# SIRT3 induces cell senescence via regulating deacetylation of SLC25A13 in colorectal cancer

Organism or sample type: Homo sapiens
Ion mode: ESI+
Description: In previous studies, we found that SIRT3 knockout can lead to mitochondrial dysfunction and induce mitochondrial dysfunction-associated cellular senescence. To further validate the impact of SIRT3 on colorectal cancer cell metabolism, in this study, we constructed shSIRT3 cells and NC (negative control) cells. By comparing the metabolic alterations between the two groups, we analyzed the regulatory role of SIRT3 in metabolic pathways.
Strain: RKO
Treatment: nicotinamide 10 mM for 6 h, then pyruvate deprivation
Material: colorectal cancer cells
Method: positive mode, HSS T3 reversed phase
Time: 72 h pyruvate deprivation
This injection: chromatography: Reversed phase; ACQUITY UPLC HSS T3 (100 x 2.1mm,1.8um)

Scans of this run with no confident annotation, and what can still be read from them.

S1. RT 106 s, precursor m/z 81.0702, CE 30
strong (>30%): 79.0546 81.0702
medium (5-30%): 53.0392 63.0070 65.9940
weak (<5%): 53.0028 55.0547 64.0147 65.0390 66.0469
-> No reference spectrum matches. No formula scored well. Low-mass fragments fit 79.0546 C6H7+. The spectrum may be mixed.

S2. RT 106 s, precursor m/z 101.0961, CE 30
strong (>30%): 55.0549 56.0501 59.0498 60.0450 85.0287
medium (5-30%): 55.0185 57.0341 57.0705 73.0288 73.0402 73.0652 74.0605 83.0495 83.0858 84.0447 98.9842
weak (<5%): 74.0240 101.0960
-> The ion is C6H13O+. Much of the strong signal is not assigned to this ion. The spectrum may be mixed.

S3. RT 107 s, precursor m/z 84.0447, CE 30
strong (>30%): 84.0447 [C4H6NO+ (precursor)]
medium (5-30%): 56.0501 [C3H6N+ (loss of CO)] 67.0547
weak (<5%): 53.0029 [C3HO+ (loss of CH5N)] 57.0340 [C3H5O+ (loss of HCN)] 57.0704
-> Ion C4H6NO+, likely [M+H]+ of C4H5NO; structure open. Confidence 0.75. The spectrum may be mixed.

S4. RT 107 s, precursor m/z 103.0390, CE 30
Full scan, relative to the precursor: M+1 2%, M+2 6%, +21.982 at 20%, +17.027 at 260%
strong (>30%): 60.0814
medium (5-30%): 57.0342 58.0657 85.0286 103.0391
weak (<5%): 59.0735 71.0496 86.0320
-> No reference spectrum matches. No formula scored well. Losses from the precursor: H2O to 85.0286. Low-mass fragments fit 85.0286 C4H5O2+.

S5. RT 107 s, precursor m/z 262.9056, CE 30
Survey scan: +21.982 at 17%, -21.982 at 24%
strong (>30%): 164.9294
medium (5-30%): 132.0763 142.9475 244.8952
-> Reads as inorganic or metal-containing ion. Confidence 0.80.

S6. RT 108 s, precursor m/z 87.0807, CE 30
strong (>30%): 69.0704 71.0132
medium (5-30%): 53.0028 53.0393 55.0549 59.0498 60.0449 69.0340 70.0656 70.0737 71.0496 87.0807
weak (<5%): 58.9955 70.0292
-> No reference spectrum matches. No formula scored well. Losses from the precursor: H2O to 69.0704. Low-mass fragments fit 71.0496 C4H7O+, 69.0704 C5H9+. The spectrum may be mixed.

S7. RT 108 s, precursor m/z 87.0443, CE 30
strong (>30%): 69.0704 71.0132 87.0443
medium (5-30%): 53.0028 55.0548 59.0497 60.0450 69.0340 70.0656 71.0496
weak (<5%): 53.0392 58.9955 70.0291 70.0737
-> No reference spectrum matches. No formula scored well. Low-mass fragments fit 71.0496 C4H7O+, 71.0132 C3H3O2+, 69.0340 C4H5O+. The spectrum may be mixed.

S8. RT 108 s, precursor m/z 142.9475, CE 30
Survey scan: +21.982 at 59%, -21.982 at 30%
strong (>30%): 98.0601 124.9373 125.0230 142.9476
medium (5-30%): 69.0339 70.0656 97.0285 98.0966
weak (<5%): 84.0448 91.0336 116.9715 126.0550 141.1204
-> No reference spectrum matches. No formula scored well. Losses from the precursor: H2O to 124.9373.

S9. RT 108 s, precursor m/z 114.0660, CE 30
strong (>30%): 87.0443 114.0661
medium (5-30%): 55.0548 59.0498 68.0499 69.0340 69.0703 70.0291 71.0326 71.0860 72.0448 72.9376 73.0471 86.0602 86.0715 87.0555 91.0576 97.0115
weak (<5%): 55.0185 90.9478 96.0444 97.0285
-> Best ion formula, uncertain: C4H8N3O+. The spectrum may be mixed.

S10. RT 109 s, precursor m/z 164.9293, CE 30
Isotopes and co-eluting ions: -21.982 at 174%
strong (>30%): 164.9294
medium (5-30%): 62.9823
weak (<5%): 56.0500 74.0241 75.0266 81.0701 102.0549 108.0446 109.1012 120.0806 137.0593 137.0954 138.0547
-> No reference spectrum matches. No formula scored well.

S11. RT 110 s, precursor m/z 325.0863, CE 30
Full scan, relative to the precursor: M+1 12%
strong (>30%): 174.0380 [C5H5N5NaO+ (loss of C5H5N5O)]
medium (5-30%): 97.0285 112.0504 [C4H6N3O+] 206.0547
weak (<5%): 113.0537 146.9811 164.9292 175.0423
-> Best ion formula, uncertain: C10H10N10NaO2+. Confidence 0.81.

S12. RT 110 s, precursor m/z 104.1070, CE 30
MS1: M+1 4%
strong (>30%): 104.1071 [C5H14NO+ (precursor)]
medium (5-30%): 58.0658 [C3H8N+ (loss of C2H6O)] 60.0814 [C3H10N+ (loss of C2H4O)]
weak (<5%): 59.0736 61.0848
-> [M]+ of C5H14NO; best candidate, uncertain: Choline, C[N+](C)(C)CCO. Class: Organonitrogen compounds. Confidence 0.69.
Candidates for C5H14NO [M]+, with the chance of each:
Choline, C[N+](C)(C)CCO, p=0.69
other, p=0.31

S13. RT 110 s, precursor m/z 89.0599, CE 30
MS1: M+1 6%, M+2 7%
strong (>30%): 61.0290 [C2H5O2+ (loss of C2H4)]
medium (5-30%): 72.0812
weak (<5%): 57.0341 62.0324 72.0449 89.0601 [C4H9O2+ (precursor)]
-> Ion C4H9O2+, likely [M+H]+ of C4H8O2; structure open. Confidence 0.75.
Candidates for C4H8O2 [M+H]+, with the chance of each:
Ethyl acetate, CCOC(C)=O, p=0.41
2-methoxy-3-methyloxirane, COC1OC1C, p=0.05
2-methyloxetan-2-ol, CC1(O)CCO1, p=0.04
other, p=0.50

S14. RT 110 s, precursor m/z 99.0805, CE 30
strong (>30%): 81.0702 [C6H9+ (loss of H2O)]
medium (5-30%): 55.0549 [C4H7+ (loss of C2H4O)] 79.0546 99.0806 [C6H11O+ (precursor)]
-> Ion C6H11O+, likely [M+H]+ of C6H10O; structure open. Confidence 0.78. The spectrum may be mixed.
Candidates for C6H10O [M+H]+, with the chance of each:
Cyclohexanone, O=C1CCCCC1, p=0.25
3-methylcyclopentanone, CC1CCC(=O)C1, p=0.08
4-hexen-3-one, CC=CC(=O)CC, p=0.07
other, p=0.60

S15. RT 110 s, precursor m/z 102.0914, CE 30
strong (>30%): 56.0501 [C3H6N+ (loss of C2H6O)] 60.0450 [C2H6NO+ (loss of C3H6)] 85.0287 102.0914 [C5H12NO+ (precursor)]
medium (5-30%): 57.0341 [C3H5O+ (loss of C2H7N)] 74.0605 [C3H8NO+ (loss of C2H4)] 84.0448
weak (<5%): 57.0706 [C4H9+ (loss of CH3NO)] 71.0497 [C4H7O+ (loss of CH5N)] 74.0241 84.0811 84.9600 86.0321
-> The ion is C5H12NO+. Confidence 0.90. The spectrum may be mixed.

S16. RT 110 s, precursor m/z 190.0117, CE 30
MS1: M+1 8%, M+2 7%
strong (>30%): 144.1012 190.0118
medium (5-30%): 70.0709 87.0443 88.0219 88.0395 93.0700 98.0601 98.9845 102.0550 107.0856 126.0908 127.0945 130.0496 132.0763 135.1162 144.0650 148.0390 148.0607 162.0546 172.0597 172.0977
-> The ion is C5H5KN5O+. This ion alone may not settle the call.

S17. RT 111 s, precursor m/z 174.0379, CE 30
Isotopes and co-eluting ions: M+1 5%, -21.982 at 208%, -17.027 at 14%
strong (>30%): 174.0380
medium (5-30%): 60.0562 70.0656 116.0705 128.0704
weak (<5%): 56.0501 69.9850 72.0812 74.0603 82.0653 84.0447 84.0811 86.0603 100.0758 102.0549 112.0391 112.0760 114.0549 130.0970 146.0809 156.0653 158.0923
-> The ion is C5H5N5NaO+. This ion alone may not settle the call.

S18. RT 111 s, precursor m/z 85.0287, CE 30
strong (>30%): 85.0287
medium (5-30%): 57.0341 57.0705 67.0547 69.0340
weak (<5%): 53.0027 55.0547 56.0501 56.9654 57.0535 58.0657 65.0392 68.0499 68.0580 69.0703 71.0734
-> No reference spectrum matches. No formula scored well. Losses from the precursor: CO to 57.0341. Low-mass fragments fit 69.0340 C4H5O+. The spectrum may be mixed.

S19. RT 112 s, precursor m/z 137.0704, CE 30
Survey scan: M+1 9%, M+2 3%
strong (>30%): 137.0705 [C7H9N2O+ (precursor)]
medium (5-30%): 94.0653 [C6H8N+ (loss of HNCO)]
weak (<5%): 67.0547 [C5H7+ (loss of C2H2N2O)] 81.0702 [C6H9+ (loss of CN2O)] 95.0857 96.0445 [C5H6NO+ (loss of C2H3N)] 108.0444 [C6H6NO+ (loss of CH3N)] 109.0649 110.0601 [C6H8NO+ (loss of HCN)] 120.0444 [C7H6NO+ (loss of NH3)]
-> [M]+ of C7H9N2O, probably 1-Methylnicotinamide, C[n+]1cccc(C(N)=O)c1. Class: Pyridines and derivatives. Confidence 0.87.
Candidates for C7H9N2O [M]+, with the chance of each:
1-Methylnicotinamide, C[n+]1cccc(C(N)=O)c1, p=0.87
other, p=0.13

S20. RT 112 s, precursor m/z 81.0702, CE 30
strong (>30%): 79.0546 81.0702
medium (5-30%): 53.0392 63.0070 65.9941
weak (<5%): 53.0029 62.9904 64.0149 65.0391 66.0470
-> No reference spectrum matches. No formula scored well. Low-mass fragments fit 79.0546 C6H7+. The spectrum may be mixed.

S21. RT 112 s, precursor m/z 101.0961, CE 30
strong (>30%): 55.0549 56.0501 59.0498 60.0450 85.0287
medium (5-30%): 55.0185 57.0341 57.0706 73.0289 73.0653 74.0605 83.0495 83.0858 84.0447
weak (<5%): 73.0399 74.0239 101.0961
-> The ion is C6H13O+. Much of the strong signal is not assigned to this ion. The spectrum may be mixed.

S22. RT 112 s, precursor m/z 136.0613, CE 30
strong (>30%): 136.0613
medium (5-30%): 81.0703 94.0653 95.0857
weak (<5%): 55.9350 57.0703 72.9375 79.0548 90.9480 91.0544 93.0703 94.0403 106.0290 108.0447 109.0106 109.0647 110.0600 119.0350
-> The ion is C5H6N5+. The spectrum may be mixed.
